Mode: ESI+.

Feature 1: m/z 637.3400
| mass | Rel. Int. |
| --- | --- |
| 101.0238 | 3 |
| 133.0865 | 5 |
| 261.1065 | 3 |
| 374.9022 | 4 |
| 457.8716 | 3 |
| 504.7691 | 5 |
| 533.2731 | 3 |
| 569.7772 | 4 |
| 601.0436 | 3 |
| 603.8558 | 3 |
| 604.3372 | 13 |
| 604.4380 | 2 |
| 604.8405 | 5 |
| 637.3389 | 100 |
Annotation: Low-mass fragments fit 133.0865 C6H13O3+, 101.0238 C4H5O3+. Often a marker: 133.0865 (polyethylene glycol unit); isomers are possible. Retention 14.5 min.

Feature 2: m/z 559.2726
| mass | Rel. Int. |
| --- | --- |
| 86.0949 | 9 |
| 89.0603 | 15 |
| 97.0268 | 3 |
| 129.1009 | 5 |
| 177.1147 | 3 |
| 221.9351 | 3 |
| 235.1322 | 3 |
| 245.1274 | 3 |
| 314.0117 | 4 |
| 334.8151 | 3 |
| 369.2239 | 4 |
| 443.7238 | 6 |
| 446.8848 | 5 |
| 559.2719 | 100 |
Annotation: Low-mass fragments fit 89.0603 C4H9O2+. Often a marker: 89.0603 (polyethylene glycol unit); isomers are possible. Retention 14.5 min.

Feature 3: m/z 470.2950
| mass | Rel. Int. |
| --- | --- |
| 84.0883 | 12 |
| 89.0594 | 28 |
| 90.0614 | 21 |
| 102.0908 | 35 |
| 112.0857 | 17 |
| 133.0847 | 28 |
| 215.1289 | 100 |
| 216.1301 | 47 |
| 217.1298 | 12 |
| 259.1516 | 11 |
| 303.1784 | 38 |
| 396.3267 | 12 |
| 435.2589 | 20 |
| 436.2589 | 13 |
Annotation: Precursor loses H2O + NH3 to 435.2589. Low-mass fragments fit 89.0594 C4H9O2+. Often a marker: 89.0594 (polyethylene glycol unit); isomers are possible. Retention 14.6 min.

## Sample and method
Sample origin: Homo sapiens
Mass spectrometer: 6540 Q-TOF LC/MS
Material: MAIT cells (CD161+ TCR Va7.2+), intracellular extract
Time: 16 h
Treatment: IL-12/IL-18 plus anti-CD3/CD28
Data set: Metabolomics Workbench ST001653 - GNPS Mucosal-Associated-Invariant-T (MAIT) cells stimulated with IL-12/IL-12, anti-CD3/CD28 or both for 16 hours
